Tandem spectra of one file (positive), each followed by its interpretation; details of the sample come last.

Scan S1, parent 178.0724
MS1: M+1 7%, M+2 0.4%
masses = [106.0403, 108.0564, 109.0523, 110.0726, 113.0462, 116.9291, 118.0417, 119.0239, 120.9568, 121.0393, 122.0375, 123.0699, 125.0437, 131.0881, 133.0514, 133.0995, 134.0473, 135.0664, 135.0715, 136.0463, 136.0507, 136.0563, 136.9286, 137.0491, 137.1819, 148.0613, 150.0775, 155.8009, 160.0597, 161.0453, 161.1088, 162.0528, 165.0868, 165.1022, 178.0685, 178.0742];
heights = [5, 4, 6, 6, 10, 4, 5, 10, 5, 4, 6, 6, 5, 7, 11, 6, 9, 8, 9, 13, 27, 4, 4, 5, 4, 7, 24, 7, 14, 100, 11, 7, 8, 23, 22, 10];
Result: Mass differences fit CO to 150.0775, CH3NO to 133.0514. Best ion formula, uncertain: C7H8N5O+. This scan alone may not settle the call. Eluted at 5.5 min. CE 15.
Structure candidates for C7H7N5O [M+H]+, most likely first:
  8% 2-amino-6-methylidene-3,7-dihydropteridin-4-one, C=C1CN=c2nc(N)[nH]c(=O)c2=N1
  7% 7-aminomethyl-7-deazaguanine, NCC1=C2C(=O)N=C(N)N=C2N=C1
  85% none of these

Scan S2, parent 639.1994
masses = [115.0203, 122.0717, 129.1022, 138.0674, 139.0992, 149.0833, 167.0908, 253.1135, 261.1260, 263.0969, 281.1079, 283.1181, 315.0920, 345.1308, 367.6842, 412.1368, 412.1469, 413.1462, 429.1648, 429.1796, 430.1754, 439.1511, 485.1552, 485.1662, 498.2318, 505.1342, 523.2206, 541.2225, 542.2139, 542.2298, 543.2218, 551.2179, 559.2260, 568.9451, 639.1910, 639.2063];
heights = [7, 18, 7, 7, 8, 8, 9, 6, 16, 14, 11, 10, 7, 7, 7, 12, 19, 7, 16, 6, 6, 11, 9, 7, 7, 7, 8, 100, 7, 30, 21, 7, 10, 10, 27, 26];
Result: Small ions: 122.0717 C6H8N3+. No formula scored well. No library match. The spectrum may be mixed. Eluted at 5.5 min. CE 15.

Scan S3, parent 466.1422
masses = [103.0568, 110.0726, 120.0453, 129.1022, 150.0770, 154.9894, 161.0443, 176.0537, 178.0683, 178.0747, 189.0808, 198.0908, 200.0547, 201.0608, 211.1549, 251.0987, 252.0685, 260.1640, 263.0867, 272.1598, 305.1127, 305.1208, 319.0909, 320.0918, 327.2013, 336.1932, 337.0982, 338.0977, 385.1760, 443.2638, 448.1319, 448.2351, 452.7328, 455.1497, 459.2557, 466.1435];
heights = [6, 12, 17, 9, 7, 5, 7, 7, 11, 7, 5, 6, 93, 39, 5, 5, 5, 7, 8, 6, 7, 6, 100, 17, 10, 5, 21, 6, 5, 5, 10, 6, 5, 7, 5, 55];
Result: Ranked ion formulas (unconfirmed): C21H25FN3O6S+ 0.14. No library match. The spectrum may be mixed. Eluted at 5.5 min. CE 15.

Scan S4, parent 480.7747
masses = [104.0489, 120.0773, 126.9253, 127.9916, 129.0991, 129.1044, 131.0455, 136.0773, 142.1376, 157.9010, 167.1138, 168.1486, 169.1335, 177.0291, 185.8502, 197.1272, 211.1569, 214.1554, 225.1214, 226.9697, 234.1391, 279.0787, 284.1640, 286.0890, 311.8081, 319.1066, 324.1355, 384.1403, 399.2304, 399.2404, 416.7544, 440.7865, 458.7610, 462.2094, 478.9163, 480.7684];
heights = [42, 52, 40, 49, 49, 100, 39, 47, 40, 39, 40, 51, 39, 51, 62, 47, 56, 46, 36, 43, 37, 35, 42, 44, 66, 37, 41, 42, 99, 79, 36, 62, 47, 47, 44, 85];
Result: Reads as multiply charged ion. This ion alone may not settle the call. The spectrum may be mixed. Eluted at 5.5 min. CE 15.

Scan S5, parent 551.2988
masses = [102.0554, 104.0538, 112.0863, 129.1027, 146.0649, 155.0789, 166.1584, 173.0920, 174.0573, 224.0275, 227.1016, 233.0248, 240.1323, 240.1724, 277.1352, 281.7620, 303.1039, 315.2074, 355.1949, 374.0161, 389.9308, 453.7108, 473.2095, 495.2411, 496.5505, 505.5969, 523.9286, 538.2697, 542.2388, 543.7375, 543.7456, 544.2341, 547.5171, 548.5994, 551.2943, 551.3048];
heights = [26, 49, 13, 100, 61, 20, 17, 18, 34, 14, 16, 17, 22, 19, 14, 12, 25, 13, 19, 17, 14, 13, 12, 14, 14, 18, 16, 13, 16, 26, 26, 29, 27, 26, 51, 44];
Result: Small ions: 173.0920 C7H13N2O3+, 129.1027 C6H13N2O+, 102.0554 C4H8NO2+. No formula scored well. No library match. The spectrum may be mixed. Eluted at 5.6 min. CE 15.

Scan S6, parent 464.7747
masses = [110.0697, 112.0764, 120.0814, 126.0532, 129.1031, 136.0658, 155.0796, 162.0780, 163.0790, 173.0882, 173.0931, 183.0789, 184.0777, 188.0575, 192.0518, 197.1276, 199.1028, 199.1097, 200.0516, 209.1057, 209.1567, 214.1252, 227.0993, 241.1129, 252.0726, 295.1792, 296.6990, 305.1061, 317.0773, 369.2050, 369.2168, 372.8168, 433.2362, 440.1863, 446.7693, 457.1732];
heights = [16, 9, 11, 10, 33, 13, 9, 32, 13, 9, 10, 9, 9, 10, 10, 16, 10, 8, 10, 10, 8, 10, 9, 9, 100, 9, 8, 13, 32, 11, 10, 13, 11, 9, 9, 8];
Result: Small ions: 129.1031 C6H13N2O+, 120.0814 C8H10N+, 112.0764 C6H10NO+. No formula scored well. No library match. The spectrum may be mixed. Eluted at 5.6 min. CE 15.

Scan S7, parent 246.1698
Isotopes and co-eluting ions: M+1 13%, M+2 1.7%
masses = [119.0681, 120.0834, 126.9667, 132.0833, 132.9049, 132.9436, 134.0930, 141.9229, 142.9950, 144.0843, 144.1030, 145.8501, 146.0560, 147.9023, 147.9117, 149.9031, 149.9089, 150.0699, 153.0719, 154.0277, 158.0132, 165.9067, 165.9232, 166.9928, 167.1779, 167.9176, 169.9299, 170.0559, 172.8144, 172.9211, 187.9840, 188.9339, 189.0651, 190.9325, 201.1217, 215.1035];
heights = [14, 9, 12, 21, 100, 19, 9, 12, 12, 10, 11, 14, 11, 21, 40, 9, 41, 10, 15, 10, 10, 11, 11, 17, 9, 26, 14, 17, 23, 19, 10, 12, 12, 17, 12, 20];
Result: Best ion formula, uncertain: C12H24NO4+. This scan alone may not settle the call. Much of the strong signal is not assigned to this ion. Eluted at 5.7 min. CE 15.

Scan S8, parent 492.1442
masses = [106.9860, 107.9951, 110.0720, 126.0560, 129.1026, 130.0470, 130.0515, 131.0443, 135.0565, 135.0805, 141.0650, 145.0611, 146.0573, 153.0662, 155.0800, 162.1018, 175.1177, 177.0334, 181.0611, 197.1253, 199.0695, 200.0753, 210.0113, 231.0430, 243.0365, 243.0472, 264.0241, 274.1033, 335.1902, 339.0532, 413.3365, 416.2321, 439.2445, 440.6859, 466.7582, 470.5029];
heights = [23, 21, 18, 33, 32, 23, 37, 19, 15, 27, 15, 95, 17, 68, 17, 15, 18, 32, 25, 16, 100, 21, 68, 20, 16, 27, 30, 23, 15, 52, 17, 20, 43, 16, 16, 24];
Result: Small ions: 153.0662 C7H9N2O2+, 145.0611 C5H9N2O3+, 126.0560 C6H8NO2+. No formula scored well. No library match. The spectrum may be mixed. Eluted at 5.8 min. CE 15.

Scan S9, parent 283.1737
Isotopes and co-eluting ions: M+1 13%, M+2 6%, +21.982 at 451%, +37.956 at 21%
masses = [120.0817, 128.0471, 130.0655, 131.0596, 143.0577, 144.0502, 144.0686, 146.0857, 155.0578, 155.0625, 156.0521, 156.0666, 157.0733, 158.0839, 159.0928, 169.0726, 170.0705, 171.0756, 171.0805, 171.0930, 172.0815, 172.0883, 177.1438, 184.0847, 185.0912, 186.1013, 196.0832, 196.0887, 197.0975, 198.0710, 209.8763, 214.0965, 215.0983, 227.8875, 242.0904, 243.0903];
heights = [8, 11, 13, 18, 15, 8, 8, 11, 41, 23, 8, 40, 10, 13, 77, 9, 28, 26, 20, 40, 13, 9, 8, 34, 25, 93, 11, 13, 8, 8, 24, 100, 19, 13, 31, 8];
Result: No formula scored well. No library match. Eluted at 5.8 min. CE 15.

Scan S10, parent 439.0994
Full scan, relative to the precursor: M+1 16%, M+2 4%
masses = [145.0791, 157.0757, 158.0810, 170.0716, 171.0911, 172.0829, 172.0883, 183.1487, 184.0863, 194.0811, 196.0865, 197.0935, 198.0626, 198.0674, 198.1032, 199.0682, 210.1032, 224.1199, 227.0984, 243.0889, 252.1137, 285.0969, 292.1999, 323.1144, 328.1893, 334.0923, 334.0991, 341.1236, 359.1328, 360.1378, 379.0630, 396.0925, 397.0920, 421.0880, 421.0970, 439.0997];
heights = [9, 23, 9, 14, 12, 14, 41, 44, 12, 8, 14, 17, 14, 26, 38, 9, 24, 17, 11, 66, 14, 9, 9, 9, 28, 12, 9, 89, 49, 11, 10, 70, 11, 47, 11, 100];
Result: Mass differences fit C2H2O to 397.0920. Fragments: 341.1236 C17H17N4O4+, 198.1032 C12H12N3+. Ion C17H20N4O8P+, likely [M+H]+ of C17H19N4O8P; structure open. Eluted at 5.9 min. CE 15.

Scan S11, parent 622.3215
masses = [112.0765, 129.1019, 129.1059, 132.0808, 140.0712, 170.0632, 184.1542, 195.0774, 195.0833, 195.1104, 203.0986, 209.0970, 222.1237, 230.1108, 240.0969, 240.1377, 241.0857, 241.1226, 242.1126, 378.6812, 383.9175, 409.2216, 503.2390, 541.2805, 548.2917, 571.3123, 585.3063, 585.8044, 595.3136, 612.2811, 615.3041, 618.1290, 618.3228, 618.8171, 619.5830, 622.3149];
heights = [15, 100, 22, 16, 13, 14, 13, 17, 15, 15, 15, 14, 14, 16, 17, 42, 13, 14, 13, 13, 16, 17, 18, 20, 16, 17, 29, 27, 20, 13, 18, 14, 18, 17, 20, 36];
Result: Small ions: 140.0712 C7H10NO2+, 132.0808 C9H10N+, 112.0765 C6H10NO+. No formula scored well. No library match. The spectrum may be mixed. Eluted at 5.9 min. CE 15.

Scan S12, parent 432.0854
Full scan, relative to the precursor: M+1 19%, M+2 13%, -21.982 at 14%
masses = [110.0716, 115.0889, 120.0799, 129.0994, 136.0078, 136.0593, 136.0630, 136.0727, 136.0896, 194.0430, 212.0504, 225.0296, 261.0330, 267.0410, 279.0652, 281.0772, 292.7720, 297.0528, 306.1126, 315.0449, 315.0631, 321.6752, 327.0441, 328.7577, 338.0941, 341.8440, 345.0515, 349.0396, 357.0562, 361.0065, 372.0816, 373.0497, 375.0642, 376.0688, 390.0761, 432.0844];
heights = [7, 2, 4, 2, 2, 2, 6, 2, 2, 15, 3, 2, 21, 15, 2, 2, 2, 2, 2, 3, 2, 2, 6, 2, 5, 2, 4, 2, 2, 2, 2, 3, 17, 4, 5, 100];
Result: Small ions: 110.0716 C5H8N3+. Ranked ion formulas (unconfirmed): C19H18N3O7S+ 0.12. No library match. Eluted at 5.9 min. CE 15.

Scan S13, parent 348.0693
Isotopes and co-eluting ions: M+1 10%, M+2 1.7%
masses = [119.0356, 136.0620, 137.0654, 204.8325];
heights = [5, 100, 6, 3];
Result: Fragments: 136.0620 C5H6N5+, 119.0356 C5H3N4+. Likely adenosine 5'-monophosphate, Nc1ncnc2c1ncn2C1OC(COP(=O)(O)O)C(O)C1O or a close isomer (C10H14N5O7P, [M+H]+). Eluted at 5.9 min. CE 15.
Structure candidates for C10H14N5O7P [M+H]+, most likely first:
  29% adenosine 5'-monophosphate, Nc1ncnc2c1ncn2C1OC(COP(=O)(O)O)C(O)C1O
  5% 3'-AMP, Nc1ncnc2c1ncn2C1OC(CO)C(OP(=O)(O)O)C1O
  4% 2'-Adenylic acid, Nc1ncnc2c1ncn2C1OC(CO)C(O)C1OP(=O)(O)O
  62% none of these

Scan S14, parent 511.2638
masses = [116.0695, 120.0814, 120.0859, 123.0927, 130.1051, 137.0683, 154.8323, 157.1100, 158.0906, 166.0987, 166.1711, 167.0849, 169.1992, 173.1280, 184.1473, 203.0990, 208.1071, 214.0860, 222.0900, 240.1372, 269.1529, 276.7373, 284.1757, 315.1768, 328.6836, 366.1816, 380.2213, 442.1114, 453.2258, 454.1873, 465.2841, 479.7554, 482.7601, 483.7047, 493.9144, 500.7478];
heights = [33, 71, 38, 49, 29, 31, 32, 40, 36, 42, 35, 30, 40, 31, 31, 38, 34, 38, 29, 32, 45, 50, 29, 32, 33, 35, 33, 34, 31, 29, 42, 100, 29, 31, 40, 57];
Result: Reads as multiply charged ion. This ion alone may not settle the call. The spectrum may be mixed. Eluted at 6.0 min. CE 15.

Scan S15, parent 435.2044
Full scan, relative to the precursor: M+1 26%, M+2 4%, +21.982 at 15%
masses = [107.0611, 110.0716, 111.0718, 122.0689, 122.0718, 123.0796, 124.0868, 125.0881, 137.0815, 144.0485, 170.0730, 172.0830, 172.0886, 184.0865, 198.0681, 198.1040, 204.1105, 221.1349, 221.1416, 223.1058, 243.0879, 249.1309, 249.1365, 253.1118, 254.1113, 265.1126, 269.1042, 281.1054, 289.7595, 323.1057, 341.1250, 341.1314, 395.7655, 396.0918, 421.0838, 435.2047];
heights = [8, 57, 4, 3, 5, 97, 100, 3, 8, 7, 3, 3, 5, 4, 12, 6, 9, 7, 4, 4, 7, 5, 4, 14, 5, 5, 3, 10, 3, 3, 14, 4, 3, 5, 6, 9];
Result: Small ions: 124.0868 C6H10N3+, 110.0716 C5H8N3+, 107.0611 C6H7N2+. No formula scored well. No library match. Eluted at 6.1 min. CE 15.

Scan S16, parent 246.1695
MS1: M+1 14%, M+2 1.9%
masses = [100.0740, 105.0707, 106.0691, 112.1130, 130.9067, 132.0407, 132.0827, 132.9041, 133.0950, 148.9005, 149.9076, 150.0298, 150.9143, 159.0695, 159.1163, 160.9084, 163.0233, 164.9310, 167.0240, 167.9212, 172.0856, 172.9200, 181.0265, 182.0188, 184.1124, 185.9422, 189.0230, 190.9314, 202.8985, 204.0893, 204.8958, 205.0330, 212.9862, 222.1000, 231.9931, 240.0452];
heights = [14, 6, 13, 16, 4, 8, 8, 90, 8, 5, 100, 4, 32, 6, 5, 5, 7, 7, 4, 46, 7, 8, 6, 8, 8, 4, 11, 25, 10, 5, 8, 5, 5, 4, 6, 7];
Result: Best ion formula, uncertain: C12H24NO4+. This scan alone may not settle the call. Much of the strong signal is not assigned to this ion. Eluted at 6.2 min. CE 15.

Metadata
Acquired on: Waters SYNAPT G2-S
